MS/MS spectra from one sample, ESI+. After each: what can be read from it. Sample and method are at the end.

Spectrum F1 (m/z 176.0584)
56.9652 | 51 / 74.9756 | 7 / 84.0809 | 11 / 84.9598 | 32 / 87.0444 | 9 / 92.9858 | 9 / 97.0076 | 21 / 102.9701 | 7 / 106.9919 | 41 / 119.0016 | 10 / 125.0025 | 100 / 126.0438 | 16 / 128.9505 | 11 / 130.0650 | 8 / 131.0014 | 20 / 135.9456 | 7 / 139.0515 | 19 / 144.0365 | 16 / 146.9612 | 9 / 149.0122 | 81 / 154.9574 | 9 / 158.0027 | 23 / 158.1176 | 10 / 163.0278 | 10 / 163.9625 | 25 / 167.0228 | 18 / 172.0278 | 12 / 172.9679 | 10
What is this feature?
Precursor loses C2H7N to 131.0014. Low-mass fragments fit 130.0650 C9H8N+, 84.0809 C5H10N+. Eluted at 1.9 min.

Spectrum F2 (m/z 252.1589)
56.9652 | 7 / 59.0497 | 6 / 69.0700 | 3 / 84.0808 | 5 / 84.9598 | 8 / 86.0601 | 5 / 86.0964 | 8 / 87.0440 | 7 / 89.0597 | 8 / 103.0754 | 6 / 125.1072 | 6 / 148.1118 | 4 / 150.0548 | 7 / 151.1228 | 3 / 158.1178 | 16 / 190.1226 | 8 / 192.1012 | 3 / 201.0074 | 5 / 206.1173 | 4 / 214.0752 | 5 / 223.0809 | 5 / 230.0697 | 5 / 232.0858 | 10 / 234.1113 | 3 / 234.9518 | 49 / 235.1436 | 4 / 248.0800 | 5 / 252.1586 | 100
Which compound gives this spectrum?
Composition C14H22NO3+; not identified further. A better scan would help confirm this. Eluted at 1.9 min.

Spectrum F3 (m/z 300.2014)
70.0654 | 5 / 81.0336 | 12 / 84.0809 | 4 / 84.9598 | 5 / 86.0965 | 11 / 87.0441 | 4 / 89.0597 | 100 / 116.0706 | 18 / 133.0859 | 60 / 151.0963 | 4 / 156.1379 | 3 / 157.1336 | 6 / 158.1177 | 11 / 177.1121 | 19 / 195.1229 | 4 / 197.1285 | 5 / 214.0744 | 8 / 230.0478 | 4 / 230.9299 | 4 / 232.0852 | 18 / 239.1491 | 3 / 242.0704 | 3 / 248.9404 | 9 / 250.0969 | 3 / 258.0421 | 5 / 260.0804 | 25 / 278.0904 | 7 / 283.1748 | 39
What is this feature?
[M+NH4]+ of C12H26O7; best candidate, uncertain: Hexaethylene glycol, OCCOCCOCCOCCOCCOCCO. Confidence 0.67. Eluted at 1.9 min.
Possible structures for C12H26O7 [M+NH4]+ (probability): 0.67 Hexaethylene glycol, OCCOCCOCCOCCOCCOCCO | 0.33 not listed
Assigned peaks: m/z 283.1748 C12H27O7+ (NH3 lost) | m/z 158.1177 C8H16NO2+ (C4H14O5 lost) | m/z 89.0597 C4H9O2+ | m/z 81.0336 C5H5O+

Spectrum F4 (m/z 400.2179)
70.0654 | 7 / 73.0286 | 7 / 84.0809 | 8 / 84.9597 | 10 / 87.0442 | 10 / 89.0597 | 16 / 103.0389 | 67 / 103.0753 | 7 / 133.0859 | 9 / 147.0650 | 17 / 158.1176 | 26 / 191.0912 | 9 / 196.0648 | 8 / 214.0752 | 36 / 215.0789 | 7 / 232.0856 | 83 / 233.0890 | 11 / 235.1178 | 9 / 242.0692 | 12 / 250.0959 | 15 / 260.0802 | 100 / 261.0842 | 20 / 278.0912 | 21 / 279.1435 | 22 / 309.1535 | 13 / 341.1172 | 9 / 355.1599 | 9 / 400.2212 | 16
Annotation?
Tentative composition C16H34NO10+. A better scan would help confirm this. Eluted at 1.9 min.

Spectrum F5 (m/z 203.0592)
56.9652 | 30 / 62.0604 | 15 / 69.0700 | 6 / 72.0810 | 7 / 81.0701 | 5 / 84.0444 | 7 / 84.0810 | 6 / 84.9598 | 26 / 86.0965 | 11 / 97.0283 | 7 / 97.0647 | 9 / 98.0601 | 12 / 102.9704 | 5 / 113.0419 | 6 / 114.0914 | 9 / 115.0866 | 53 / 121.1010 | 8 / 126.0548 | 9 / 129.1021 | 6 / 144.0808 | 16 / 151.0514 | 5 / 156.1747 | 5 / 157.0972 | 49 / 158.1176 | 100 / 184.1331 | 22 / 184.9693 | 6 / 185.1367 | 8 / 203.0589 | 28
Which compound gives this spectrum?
Low-mass fragments fit 115.0866 C5H11N2O+, 114.0914 C6H12NO+, 86.0965 C5H12N+, 84.0810 C5H10N+, 84.0444 C4H6NO+, 81.0701 C6H9+, 72.0810 C4H10N+, 69.0700 C5H9+, 62.0604 C2H8NO+. Eluted at 1.9 min.

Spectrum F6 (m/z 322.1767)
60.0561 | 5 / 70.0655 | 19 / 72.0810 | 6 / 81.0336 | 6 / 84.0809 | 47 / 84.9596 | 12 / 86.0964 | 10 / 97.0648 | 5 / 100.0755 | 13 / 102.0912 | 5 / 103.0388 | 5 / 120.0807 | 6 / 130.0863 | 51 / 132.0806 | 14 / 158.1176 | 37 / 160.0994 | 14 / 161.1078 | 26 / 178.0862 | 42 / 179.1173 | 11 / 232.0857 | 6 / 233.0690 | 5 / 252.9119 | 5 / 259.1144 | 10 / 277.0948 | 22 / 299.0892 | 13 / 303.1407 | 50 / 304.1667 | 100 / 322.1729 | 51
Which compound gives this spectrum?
Precursor loses H2O to 304.1667. Low-mass fragments fit 161.1078 C10H13N2+, 158.1176 C8H16NO2+, 132.0806 C9H10N+, 130.0863 C6H12NO2+, 120.0807 C8H10N+, 103.0388 C4H7O3+, 86.0964 C5H12N+, 84.0809 C5H10N+, 81.0336 C5H5O+, 72.0810 C4H10N+, 70.0655 C4H8N+. Commonly read as 84.0809 (lysine or pipecolate immonium), 70.0655 (proline immonium), though other structures fit. Eluted at 1.9 min.

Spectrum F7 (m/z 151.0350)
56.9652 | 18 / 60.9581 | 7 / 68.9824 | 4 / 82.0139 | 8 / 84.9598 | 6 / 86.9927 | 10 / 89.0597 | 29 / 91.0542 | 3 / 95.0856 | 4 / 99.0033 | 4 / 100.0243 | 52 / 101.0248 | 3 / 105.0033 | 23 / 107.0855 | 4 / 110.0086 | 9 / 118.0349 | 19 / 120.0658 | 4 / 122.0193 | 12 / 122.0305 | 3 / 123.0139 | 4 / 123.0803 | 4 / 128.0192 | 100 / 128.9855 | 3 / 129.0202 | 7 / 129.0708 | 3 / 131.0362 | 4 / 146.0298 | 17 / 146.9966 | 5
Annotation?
Likely magnesium adduct ion: MgC5H7N2O2+. A better scan would help confirm this. Confidence 0.77. Eluted at 1.9 min.

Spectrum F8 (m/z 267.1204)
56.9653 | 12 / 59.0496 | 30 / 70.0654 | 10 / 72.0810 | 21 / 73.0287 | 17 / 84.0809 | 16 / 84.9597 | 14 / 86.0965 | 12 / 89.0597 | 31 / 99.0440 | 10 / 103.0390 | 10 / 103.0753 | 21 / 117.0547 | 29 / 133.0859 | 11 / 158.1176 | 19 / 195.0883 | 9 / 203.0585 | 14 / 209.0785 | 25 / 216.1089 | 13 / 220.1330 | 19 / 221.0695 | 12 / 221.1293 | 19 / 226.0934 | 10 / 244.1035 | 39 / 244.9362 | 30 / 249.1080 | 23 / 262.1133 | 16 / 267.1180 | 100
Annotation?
Low-mass fragments fit 158.1176 C8H16NO2+, 117.0547 C5H9O3+, 103.0390 C4H7O3+, 89.0597 C4H9O2+, 86.0965 C5H12N+, 84.0809 C5H10N+, 73.0287 C3H5O2+, 72.0810 C4H10N+, 70.0654 C4H8N+, 59.0496 C3H7O+. Commonly read as 89.0597 (polyethylene glycol unit), 86.0965 (leucine or isoleucine immonium), 84.0809 (lysine or pipecolate immonium), though other structures fit. Eluted at 1.9 min.

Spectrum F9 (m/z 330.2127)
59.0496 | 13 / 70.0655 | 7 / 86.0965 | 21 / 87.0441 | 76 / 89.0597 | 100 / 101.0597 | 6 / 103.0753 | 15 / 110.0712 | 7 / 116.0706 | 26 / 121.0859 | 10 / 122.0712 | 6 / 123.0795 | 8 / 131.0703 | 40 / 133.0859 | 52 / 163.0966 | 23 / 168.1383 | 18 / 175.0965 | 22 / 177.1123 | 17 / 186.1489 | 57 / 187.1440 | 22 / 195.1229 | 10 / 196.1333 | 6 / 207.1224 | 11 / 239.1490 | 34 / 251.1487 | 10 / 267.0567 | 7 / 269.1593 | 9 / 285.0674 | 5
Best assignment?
Tentative composition C13H32NO8+. This ion alone may not settle the call. Confidence 0.84. Eluted at 1.9 min.
Assigned peaks: m/z 269.1593 C11H25O7+ (C2H7NO lost) | m/z 251.1487 C11H23O6+ (C2H9NO2 lost) | m/z 239.1490 C10H23O6+ (C3H9NO2 lost) | m/z 196.1333 C11H18NO2+ (C2H14O6 lost) | m/z 195.1229 C8H19O5+ (C5H13NO3 lost) | m/z 186.1489 C10H20NO2+ (C3H12O6 lost) | m/z 177.1123 C8H17O4+ (C5H15NO4 lost) | m/z 175.0965 C8H15O4+ (C5H17NO4 lost) | m/z 168.1383 C10H18NO+ (C3H14O7 lost) | m/z 163.0966 C7H15O4+ (C6H17NO4 lost) | m/z 131.0703 C6H11O3+ (C7H21NO5 lost) | m/z 123.0795 C8H11O+ | m/z 121.0859 C5H13O3+ | m/z 116.0706 C5H10NO2+ | m/z 103.0753 C5H11O2+ | m/z 101.0597 C5H9O2+ | m/z 89.0597 C4H9O2+ | m/z 87.0441 C4H7O2+ | m/z 86.0965 C5H12N+ | m/z 70.0655 C4H8N+ | m/z 59.0496 C3H7O+

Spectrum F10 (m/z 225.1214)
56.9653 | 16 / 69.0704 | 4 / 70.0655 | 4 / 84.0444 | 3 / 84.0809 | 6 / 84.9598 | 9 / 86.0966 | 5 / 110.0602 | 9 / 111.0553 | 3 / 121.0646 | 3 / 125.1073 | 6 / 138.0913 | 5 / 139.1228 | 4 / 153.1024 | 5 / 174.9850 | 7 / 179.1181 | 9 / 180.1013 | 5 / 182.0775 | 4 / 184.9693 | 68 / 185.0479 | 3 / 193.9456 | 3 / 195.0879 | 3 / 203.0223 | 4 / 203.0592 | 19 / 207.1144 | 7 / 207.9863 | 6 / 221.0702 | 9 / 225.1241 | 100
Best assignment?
Low-mass fragments fit 153.1024 C8H13N2O+, 139.1228 C8H15N2+, 125.1073 C7H13N2+, 86.0966 C5H12N+, 84.0809 C5H10N+, 70.0655 C4H8N+, 69.0704 C5H9+. Eluted at 2.0 min.

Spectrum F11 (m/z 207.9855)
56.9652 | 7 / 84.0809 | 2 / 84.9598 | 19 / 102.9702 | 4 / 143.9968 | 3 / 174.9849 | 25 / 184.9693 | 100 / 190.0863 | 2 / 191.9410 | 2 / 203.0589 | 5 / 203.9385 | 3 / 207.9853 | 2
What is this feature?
Reads as inorganic or metal-containing ion. Confidence 0.80. Eluted at 2.0 min.

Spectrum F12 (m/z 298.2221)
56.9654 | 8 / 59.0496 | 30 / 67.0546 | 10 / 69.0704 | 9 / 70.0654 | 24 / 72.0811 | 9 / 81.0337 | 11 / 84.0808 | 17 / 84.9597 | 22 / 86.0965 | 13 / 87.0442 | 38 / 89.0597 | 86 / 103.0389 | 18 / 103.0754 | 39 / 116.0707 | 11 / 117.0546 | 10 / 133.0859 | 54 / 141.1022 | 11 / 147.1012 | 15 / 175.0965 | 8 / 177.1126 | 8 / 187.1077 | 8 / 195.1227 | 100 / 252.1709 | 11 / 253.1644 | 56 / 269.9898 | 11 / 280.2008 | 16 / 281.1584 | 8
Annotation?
Precursor loses C2H7N to 253.1644. Low-mass fragments fit 89.0597 C4H9O2+, 87.0442 C4H7O2+, 86.0965 C5H12N+, 84.0808 C5H10N+, 81.0337 C5H5O+, 72.0811 C4H10N+, 70.0654 C4H8N+, 69.0704 C5H9+, 67.0546 C5H7+, 59.0496 C3H7O+. Commonly read as 89.0597 (polyethylene glycol unit), 84.0808 (lysine or pipecolate immonium), 70.0654 (proline immonium), though other structures fit. Eluted at 2.0 min.

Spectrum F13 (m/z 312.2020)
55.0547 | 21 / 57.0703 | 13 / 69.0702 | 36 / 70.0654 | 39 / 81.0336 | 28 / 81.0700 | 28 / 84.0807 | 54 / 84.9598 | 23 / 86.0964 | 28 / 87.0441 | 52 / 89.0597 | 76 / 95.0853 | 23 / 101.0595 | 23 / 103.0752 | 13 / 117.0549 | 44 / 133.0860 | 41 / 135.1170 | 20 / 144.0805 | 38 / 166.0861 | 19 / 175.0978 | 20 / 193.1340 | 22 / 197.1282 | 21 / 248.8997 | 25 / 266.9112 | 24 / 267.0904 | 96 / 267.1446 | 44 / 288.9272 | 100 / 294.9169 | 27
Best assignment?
Tentative composition C13H30NO7+. A better scan would help confirm this. Confidence 0.85. Eluted at 2.0 min.
Assigned peaks: m/z 267.1446 C11H23O7+ (C2H7N lost) | m/z 166.0861 C9H12NO2+ (C4H18O5 lost) | m/z 135.1170 C10H15+ (C3H15NO7 lost) | m/z 117.0549 C5H9O3+ (C8H21NO4 lost) | m/z 103.0752 C5H11O2+ | m/z 101.0595 C5H9O2+ | m/z 95.0853 C7H11+ | m/z 89.0597 C4H9O2+ | m/z 87.0441 C4H7O2+ | m/z 81.0700 C6H9+ | m/z 81.0336 C5H5O+ | m/z 69.0702 C5H9+ | m/z 57.0703 C4H9+ | m/z 55.0547 C4H7+

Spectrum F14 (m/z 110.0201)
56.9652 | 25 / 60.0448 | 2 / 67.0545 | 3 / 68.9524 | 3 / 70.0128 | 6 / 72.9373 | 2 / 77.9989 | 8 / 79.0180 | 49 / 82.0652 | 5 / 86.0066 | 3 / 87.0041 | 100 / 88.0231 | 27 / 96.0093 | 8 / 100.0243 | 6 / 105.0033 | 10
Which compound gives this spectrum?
Likely magnesium adduct ion: MgC2H4N3O+. A better scan would help confirm this. Confidence 0.89. Eluted at 2.0 min.

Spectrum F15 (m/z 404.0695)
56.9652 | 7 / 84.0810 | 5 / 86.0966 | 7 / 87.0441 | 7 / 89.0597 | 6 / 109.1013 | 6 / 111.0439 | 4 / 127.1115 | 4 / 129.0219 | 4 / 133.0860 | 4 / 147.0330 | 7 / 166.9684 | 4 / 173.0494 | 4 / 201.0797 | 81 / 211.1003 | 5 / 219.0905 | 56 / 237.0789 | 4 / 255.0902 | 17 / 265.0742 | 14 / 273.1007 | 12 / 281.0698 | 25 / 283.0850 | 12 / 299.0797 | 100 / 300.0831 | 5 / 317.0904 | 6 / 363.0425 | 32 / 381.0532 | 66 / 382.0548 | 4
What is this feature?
Low-mass fragments fit 109.1013 C8H13+, 89.0597 C4H9O2+, 87.0441 C4H7O2+, 86.0966 C5H12N+, 84.0810 C5H10N+. Eluted at 2.0 min.

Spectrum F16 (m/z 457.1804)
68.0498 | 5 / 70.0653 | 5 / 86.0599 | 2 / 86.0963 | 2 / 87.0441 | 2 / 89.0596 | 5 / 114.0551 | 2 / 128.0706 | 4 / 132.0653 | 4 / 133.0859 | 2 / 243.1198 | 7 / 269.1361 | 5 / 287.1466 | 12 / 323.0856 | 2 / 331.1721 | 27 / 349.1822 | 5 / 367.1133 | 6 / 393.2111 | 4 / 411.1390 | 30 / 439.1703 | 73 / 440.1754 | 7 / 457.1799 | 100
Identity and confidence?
Precursor loses H2O to 439.1703, C2H6O to 411.1390. Low-mass fragments fit 132.0653 C5H10NO3+, 89.0596 C4H9O2+, 70.0653 C4H8N+, 68.0498 C4H6N+. Ranked ion formulas (unconfirmed): C24H29N2O5S+ 0.08. Eluted at 2.0 min.

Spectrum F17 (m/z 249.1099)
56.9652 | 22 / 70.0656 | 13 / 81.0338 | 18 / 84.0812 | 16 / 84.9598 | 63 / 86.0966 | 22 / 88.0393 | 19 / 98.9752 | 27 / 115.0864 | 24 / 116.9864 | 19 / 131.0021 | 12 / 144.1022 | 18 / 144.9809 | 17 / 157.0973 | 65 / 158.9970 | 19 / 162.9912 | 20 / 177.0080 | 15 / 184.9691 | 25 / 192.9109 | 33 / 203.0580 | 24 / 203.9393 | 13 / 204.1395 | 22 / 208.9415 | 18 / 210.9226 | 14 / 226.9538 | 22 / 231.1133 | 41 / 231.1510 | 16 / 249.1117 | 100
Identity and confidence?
Low-mass fragments fit 157.0973 C7H13N2O2+, 144.1022 C7H14NO2+, 115.0864 C5H11N2O+, 88.0393 C3H6NO2+, 86.0966 C5H12N+, 84.0812 C5H10N+, 81.0338 C5H5O+, 70.0656 C4H8N+. Commonly read as 86.0966 (leucine or isoleucine immonium), 84.0812 (lysine or pipecolate immonium), 70.0656 (proline immonium), though other structures fit. Eluted at 2.0 min.

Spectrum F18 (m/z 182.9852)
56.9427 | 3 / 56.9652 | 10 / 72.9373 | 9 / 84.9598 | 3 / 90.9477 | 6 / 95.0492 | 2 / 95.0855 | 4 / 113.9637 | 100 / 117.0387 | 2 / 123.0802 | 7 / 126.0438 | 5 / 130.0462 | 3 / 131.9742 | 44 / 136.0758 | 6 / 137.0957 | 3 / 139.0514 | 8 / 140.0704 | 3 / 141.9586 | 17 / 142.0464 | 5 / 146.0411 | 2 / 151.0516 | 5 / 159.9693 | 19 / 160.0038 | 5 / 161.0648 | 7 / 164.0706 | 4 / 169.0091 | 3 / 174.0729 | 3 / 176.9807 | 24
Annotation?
Reads as inorganic or metal-containing ion. Confidence 0.80. Eluted at 2.0 min.

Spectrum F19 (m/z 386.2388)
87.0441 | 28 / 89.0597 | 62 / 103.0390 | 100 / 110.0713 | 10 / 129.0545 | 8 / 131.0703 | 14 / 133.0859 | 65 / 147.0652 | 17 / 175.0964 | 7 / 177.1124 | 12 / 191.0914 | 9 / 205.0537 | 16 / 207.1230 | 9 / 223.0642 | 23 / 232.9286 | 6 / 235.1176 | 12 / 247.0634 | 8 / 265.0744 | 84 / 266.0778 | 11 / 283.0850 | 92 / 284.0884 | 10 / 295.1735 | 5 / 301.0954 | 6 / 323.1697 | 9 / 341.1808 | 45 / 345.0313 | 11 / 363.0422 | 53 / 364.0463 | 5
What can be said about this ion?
Ion C16H36NO9+, likely [M+NH4]+ of C16H32O9; structure open. A better scan would help confirm this. Confidence 0.81. Eluted at 2.0 min.
Assigned peaks: m/z 341.1808 C14H29O9+ (C2H7N lost) | m/z 323.1697 C14H27O8+ (C2H9NO lost) | m/z 295.1735 C13H27O7+ (C3H9NO2 lost) | m/z 207.1230 C9H19O5+ (C7H17NO4 lost) | m/z 191.0914 C8H15O5+ (C8H21NO4 lost) | m/z 177.1124 C8H17O4+ | m/z 175.0964 C8H15O4+ | m/z 147.0652 C6H11O4+ | m/z 131.0703 C6H11O3+ | m/z 129.0545 C6H9O3+ | m/z 103.0390 C4H7O3+ | m/z 89.0597 C4H9O2+ | m/z 87.0441 C4H7O2+

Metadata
Sample origin: Homo sapiens
Mass spectrometer: Q Exactive
Study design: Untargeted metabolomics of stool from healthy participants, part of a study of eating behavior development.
Extract: ethanol-water (9:1)
Clinical group: healthy
Material: stool
Method: C18 RP-UHPLC, Q Exactive, positive mode
Study: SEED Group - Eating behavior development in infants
